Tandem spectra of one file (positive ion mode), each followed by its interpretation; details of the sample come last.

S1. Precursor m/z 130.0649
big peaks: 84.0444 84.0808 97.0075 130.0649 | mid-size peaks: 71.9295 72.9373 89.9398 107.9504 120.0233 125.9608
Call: Ion formula probably C9H8N+. May be an in-source fragment. Some main peaks are unassigned, so the spectrum may be mixed. RT = 55 s

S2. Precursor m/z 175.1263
big peaks: 75.0264 [C3H7S+ (C5H12N2 lost)] | mid-size peaks: 60.0559 70.0653 [C4H8N+ (C4H11NS lost)] 116.0705 175.1276 [precursor] | small peaks: 59.8971 94.9871 130.0970 140.9651 158.0936
Call: Ion formula probably C8H19N2S+. Estimated probability 0.72. RT = 62 s

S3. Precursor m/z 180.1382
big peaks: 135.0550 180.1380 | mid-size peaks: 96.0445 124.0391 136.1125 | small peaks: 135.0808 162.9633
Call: Ion formula C11H18NO+; adduct and structure open. This scan alone may not settle the call. RT = 65 s

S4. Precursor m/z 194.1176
big peaks: 135.0438 [C8H7O2+ (C3H9N lost)] 194.1171 [precursor] | mid-size peaks: 58.0656 [C3H8N+ (C8H8O2 lost)] | small peaks: 76.0393 [C2H6NO2+ (C9H10 lost)] 91.0541 [C7H7+ (C4H9NO2 lost)] 101.8717 103.8884 107.0488 [C7H7O+ (C4H9NO lost)] 133.1015 176.9182
Call: Tentatively (4-carboxyphenyl)methyl-trimethylazanium, C[N+](C)(C)Cc1ccc(C(=O)O)cc1 or a related isomer (C11H16NO2, [M]+). Estimated probability 0.52. RT = 130 s.
Ranked candidates for C11H16NO2 [M]+: (4-carboxyphenyl)methyl-trimethylazanium, C[N+](C)(C)Cc1ccc(C(=O)O)cc1: 0.49 | (3-carboxyphenyl)methyl-trimethylazanium, C[N+](C)(C)Cc1cccc(C(=O)O)c1: 0.06 | not listed: 0.45

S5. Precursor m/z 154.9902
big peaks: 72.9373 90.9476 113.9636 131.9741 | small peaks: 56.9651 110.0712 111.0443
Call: Likely inorganic or metal-containing ion. Estimated probability 0.80. RT = 76 s

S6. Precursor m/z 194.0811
big peaks: 58.0655 [C3H8N+ (C7H4O3 lost)] 135.0438 [C8H7O2+ (C2H5NO lost)] | mid-size peaks: 76.0394 [C2H6NO2+ (C8H6O lost)] 91.0544 [C7H7+ (C3H5NO3 lost)] 150.1281 | small peaks: 107.0489 133.1005 148.0750
Call: Ion formula probably C10H12NO3+. This scan alone may not settle the call. Estimated probability 0.84. RT = 123 s

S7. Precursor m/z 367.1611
big peaks: 281.1490 [C14H21N2O4+ (C2H2N2O2 lost)] 350.1323 | mid-size peaks: 84.0808 [C5H10N+] 86.0966 [C5H12N+] 120.0444 [C7H6NO+] 130.0863 [C6H12NO2+] 147.0914 [C9H11N2+] 220.1323 [C13H18NO2+ (C3H5N3O4 lost)] 238.1434 [C13H20NO3+ (C3H3N3O3 lost)] 282.1529
Call: Ion formula probably C16H23N4O6+. This scan alone may not settle the call. Estimated probability 0.79. RT = 135 s

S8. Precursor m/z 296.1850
big peaks: 120.0805 [C8H10N+ (C8H16O4 lost)] 296.1847 [precursor] | mid-size peaks: 84.0442 [C4H6NO+] 101.0594 [C5H9O2+ (C11H17NO2 lost)] 121.0841 136.0750 [C8H10NO+ (C8H16O3 lost)] 166.0863 [C9H12NO2+ (C7H14O2 lost)] 196.1324 [C11H18NO2+ (C5H8O2 lost)] | small peaks: 55.0546 [C4H7+] 223.1194 [C12H17NO3+•]
Call: Likely formula C16H25NO4 ([M+H]+, ion C16H26NO4+). This scan alone may not settle the call. Estimated probability 0.73. RT = 90 s

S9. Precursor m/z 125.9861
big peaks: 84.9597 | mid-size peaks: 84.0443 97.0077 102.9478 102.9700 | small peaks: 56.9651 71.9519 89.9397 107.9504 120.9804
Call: Probably not a sample metabolite as such: calcium adduct ion, CaC3H4NO2+. Estimated probability 0.65. RT = 54 s

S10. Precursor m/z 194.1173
big peaks: 135.0438 [C8H7O2+ (C3H9N lost)] 194.1172 [precursor] | mid-size peaks: 58.0656 [C3H8N+ (C8H8O2 lost)] 136.0472 | small peaks: 56.9962 66.0903 107.0487 [C7H7O+ (C4H9NO lost)] 116.9372
Call: Tentatively (4-carboxyphenyl)methyl-trimethylazanium, C[N+](C)(C)Cc1ccc(C(=O)O)cc1 or a related isomer (C11H16NO2, [M]+). Estimated probability 0.52. RT = 65 s.
Ranked candidates for C11H16NO2 [M]+: (4-carboxyphenyl)methyl-trimethylazanium, C[N+](C)(C)Cc1ccc(C(=O)O)cc1: 0.50 | (3-carboxyphenyl)methyl-trimethylazanium, C[N+](C)(C)Cc1cccc(C(=O)O)c1: 0.06 | not listed: 0.44

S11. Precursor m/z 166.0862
big peaks: 120.0805 [C8H10N+ phenylalanine immonium] 124.0755 [C7H10NO+ (C2H2O lost)] 142.9666 166.0860 [precursor] | mid-size peaks: 107.0489 [C7H7O+ (C2H5NO lost)] | small peaks: 84.9598 103.0546 121.0838 143.9683
Call: Likely Phenylalanine, NC(Cc1ccccc1)C(=O)O (C9H11NO2, [M+H]+). Estimated probability 0.81. RT = 59 s.
Ranked candidates for C9H11NO2 [M+H]+: Phenylalanine, NC(Cc1ccccc1)C(=O)O: 0.81 | not listed: 0.19

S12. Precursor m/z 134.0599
big peaks: 105.0334 [C7H5O+ (CH3N lost)] 134.0600 [precursor] | mid-size peaks: 74.9378 79.0547 [C6H7+ (C2HNO lost)] 92.9003 102.9496 106.0655 [C7H8N+ (CO lost)] 107.0487 [C7H7O+ (HCN lost)] 107.0855 | small peaks: 108.9593
Call: Likely formula C8H7NO ([M+H]+, ion C8H8NO+). Estimated probability 0.81. RT = 91 s.
Ranked candidates for C8H7NO [M+H]+: 2-Oxindole, O=C1Cc2ccccc2N1: 0.23 | 1,4-dihydroisoindol-5-one, O=C1C=CC2=C(C=NC2)C1: 0.04 | 5-cyclopropylidenepyridin-2-one, O=C1C=CC(=C2CC2)C=N1: 0.03 | not listed: 0.70

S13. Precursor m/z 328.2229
big peaks: 70.0653 [C4H8N+] 89.0596 215.1393 [C10H19N2O3+ (C6H11NO lost)] 229.1550 [C11H21N2O3+ (C5H9NO lost)] | mid-size peaks: 69.9548 72.0811 [C4H10N+] 84.0810 [C5H10N+] 86.0965 [C5H12N+] 94.9863 328.2198 [precursor]
Call: Tentatively Ile-Pro-Val, CCC(C)C(N)C(=O)N1CCCC1C(=O)NC(C(=O)O)C(C)C or a related isomer (C16H29N3O4, [M+H]+). Estimated probability 0.52. RT = 135 s.
Ranked candidates for C16H29N3O4 [M+H]+: Diprotin B, CC(C)CC(NC(=O)C1CCCN1C(=O)C(N)C(C)C)C(=O)O: 0.18 | CCC(C)C(NC(=O)C1CCCN1C(=O)C(N)C(C)C)C(=O)O: 0.12 | Ile-Pro-Val, CCC(C)C(N)C(=O)N1CCCC1C(=O)NC(C(=O)O)C(C)C: 0.11 | Leu-Pro-Val, CC(C)CC(N)C(=O)N1CCCC1C(=O)NC(C(=O)O)C(C)C: 0.04 | not listed: 0.55

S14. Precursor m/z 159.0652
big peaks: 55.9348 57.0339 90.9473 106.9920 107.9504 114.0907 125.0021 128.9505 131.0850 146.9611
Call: Ion formula probably C7H11O4+. This scan alone may not settle the call. RT = 127 s

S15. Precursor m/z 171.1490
big peaks: 72.0446 [C3H6NO+ (C6H13N lost)] 89.0709 [C3H9N2O+ (C6H10 lost)] 148.9773 171.1491 [precursor] | mid-size peaks: 83.0854 [C6H11+ (C3H8N2O lost)] 89.9400 107.9502 130.9663 134.8903 | small peaks: 85.9019
Call: Tentatively 3-Cyclohexyl-1,1-dimethylurea, CN(C)C(=O)NC1CCCCC1 (C9H18N2O, [M+H]+). Estimated probability 0.58. RT = 98 s.
Ranked candidates for C9H18N2O [M+H]+: 3-Cyclohexyl-1,1-dimethylurea, CN(C)C(=O)NC1CCCCC1: 0.58 | not listed: 0.42

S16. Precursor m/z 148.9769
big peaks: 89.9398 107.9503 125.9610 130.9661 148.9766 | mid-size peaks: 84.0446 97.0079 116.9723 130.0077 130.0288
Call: Likely inorganic or metal-containing ion. Estimated probability 0.80. RT = 56 s

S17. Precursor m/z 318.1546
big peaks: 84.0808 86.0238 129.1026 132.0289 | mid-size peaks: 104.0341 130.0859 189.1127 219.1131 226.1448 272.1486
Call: Small ions: 130.0859 C6H12NO2+, 129.1026 C6H13N2O+, 104.0341 C3H6NO3+, 86.0238 C3H4NO2+, 84.0808 C5H10N+. Often a marker: 84.0808 (lysine or pipecolate immonium); isomers are possible. RT = 133 s

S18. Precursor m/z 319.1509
big peaks: 277.1288 [C13H17N4O3+ (CH2N2 lost)] 302.1238 [C14H16N5O3+ (NH3 lost)] 319.1515 [precursor] | mid-size peaks: 70.0654 [C4H8N+] 103.0669 206.0415 231.0764 [C12H11N2O3+ (C2H8N4 lost)] 256.2006 259.1185 [C13H15N4O2+ (CH4N2O lost)] 284.1125 [C14H14N5O2+ (H2O + NH3 lost)]
Call: Ion formula probably C14H19N6O3+. Estimated probability 0.77. RT = 114 s

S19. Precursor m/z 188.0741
big peaks: 84.0807 [C5H10N+ (C3H4O2S lost)] 142.0682 [C7H12NS+ (CH2O2 lost)] 146.0599 188.0736 [precursor] | mid-size peaks: 57.0702 [C4H9+ (C4H5NO2S lost)] 58.9954 [C2H3S+ (C6H11NO2 lost)] 86.0059 [C3H4NS+ (C5H10O2 lost)] 86.9899 [C3H3OS+ (C5H11NO lost)] 88.0215 [C3H6NS+ (C5H8O2 lost)] 105.0005 [C3H5O2S+ (C5H9N lost)]
Call: Likely formula C8H13NO2S ([M+H]+, ion C8H14NO2S+). Class: Carboxylic acids and derivatives. Estimated probability 0.89. RT = 87 s.
Ranked candidates for C8H13NO2S [M+H]+: 2-butan-2-yl-4,5-dihydro-1,3-thiazole-4-carboxylic acid, CCC(C)C1=NC(C(=O)O)CS1: 0.34 | CCCCC1=NC(C(=O)O)CS1 (in silico): 0.11 | not listed: 0.55

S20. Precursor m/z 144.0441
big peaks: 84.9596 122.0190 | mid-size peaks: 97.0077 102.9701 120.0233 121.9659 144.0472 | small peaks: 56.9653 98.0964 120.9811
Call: Ion formula probably C9H6NO+. This scan alone may not settle the call. Some main peaks are unassigned, so the spectrum may be mixed. RT = 91 s

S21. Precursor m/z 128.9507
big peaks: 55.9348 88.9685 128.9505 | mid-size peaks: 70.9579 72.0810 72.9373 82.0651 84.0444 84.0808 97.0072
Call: Likely inorganic or metal-containing ion. Estimated probability 0.80. RT = 129 s

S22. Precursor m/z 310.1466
big peaks: 146.0267 [C5H8NO2S+ (C11H16O lost)] 310.1459 [precursor] | mid-size peaks: 75.8803 84.0807 [C5H10N+] 100.0212 [C4H6NS+] 281.1668 302.7027 | small peaks: 60.0830
Call: Ion formula probably C16H24NO3S+. This scan alone may not settle the call. Estimated probability 0.76. RT = 116 s

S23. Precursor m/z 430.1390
big peaks: 136.0616 [C5H6N5+] 163.0423 [C6H11O3S+] | mid-size peaks: 61.0111 [C2H5S+] 91.9108 97.0284 [C5H5O2+] 145.0313 [C6H9O2S+] 298.0971 [C11H16N5O3S+ (C5H8O4 lost)]
Call: Likely formula C16H23N5O7S ([M+H]+, ion C16H24N5O7S+). Class: 5'-deoxyribonucleosides. Estimated probability 0.89. RT = 79 s.
Ranked candidates for C16H23N5O7S [M+H]+: CSCC1OC(n2cnc3c(NC4OC(CO)C(O)C4O)ncnc32)C(O)C1O (in silico): 0.20 | not listed: 0.80

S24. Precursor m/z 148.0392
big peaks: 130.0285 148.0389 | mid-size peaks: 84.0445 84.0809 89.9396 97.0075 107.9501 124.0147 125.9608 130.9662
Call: Ion formula C8H6NO2+; adduct and structure open. This scan alone may not settle the call. RT = 118 s

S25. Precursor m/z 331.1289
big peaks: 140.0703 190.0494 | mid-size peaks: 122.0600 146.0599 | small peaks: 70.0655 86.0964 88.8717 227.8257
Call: Small ions: 140.0703 C7H10NO2+, 122.0600 C7H8NO+. Candidate ion formulas, none certain: C17H19N2O5+ (87% of fragment height). RT = 134 s

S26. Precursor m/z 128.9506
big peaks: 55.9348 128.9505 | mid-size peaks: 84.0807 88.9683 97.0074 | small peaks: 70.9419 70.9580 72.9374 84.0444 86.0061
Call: Likely inorganic or metal-containing ion. Estimated probability 0.80. RT = 97 s

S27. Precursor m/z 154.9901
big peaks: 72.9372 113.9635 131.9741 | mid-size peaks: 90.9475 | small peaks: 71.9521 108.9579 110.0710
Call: Likely inorganic or metal-containing ion. Estimated probability 0.80. RT = 116 s

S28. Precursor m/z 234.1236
big peaks: 234.1237 [precursor] | mid-size peaks: 146.0597 [C9H8NO+ (C3H8N2O lost)] 216.1131 [C12H14N3O+ (H2O lost)] | small peaks: 74.0601 [C3H8NO+ (C9H8N2O lost)] 84.0809 [C5H10N+ (C7H6N2O2 lost)] 86.0965 [C5H12N+ (C7H4N2O2 lost)] 98.9955 179.0813 [C9H11N2O2+ (C3H5N lost)] 190.2027 203.0795
Call: Ion formula probably C12H16N3O2+. Estimated probability 0.77. RT = 138 s

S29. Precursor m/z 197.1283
big peaks: 84.0808 [C5H10N+ (C5H7NO2 lost)] 134.0962 [C9H12N+ (CH5NO2 lost)] | mid-size peaks: 130.0862 [C6H12NO2+ from *CCCCC(N)C(=O)O] 197.1281 [precursor] | small peaks: 92.9615 148.8973 152.1073 [C9H14NO+ (CH3NO lost)]
Call: Likely alpha-Amino-1H-pyrrole-1-hexanoic acid, NC(CCCCn1cccc1)C(=O)O (C10H16N2O2, [M+H]+). Class: Carboxylic acids and derivatives. Estimated probability 0.71. RT = 115 s.
Ranked candidates for C10H16N2O2 [M+H]+: alpha-Amino-1H-pyrrole-1-hexanoic acid, NC(CCCCn1cccc1)C(=O)O: 0.71 | not listed: 0.29

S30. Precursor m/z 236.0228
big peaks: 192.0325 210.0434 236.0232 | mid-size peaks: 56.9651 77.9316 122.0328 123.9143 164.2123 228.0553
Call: Probably not a sample metabolite as such: calcium adduct ion, CaC9H10NO4+. Estimated probability 0.58. RT = 91 s

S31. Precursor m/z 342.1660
big peaks: 110.0711 [C5H8N3+] 156.0765 [C6H10N3O2+ (C9H14O4 lost)] | small peaks: 57.0672 73.0287 84.0809 86.0968 209.1662 289.9254
Call: Ion formula probably C15H24N3O6+. This scan alone may not settle the call. Estimated probability 0.70. RT = 65 s

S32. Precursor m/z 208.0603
big peaks: 162.0546 [C9H8NO2+ (CH2O2 lost)] 208.0601 [precursor] | mid-size peaks: 149.0597 [C9H9O2+ (CHNO2 lost)] 163.0579 | small peaks: 91.0544 [C7H7+ (C3H3NO4 lost)] 147.0802 184.9691 198.8685 203.0235 203.9380
Call: Likely formula C10H9NO4 ([M+H]+, ion C10H10NO4+). Estimated probability 0.89. RT = 127 s

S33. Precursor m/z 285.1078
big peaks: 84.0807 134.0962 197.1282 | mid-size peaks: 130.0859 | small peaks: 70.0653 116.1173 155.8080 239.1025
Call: Candidate ion formulas, none certain: C12H17N2O6+ (89% of fragment height). The first would be C12H16N2O6 as [M+H]+. Under C12H17N2O6+: main product ions: 197.1282 C10H17N2O2+, 134.0962 C9H12N+, 130.0859 C6H12NO2+, 84.0807 C5H10N+. RT = 114 s

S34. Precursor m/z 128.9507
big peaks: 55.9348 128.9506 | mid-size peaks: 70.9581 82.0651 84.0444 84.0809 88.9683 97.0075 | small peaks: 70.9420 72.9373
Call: Likely inorganic or metal-containing ion. Estimated probability 0.80. RT = 67 s

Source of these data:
Sample origin: Mus musculus
Acquired on: Q Exactive
Latitude and longitude as deposited: 42.06 N, 87.67 W
Time: necropsy
Treatment: BBS (control)
Material: stool
Method: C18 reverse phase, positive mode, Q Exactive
Sleep: sleep deprivation
Strain: C57BL/6N
Extract: methanol-water (1:1)
Project: ONR Primary - Stool
Keywords: sleep, GNPS, ONR, Stool, Metabolomics
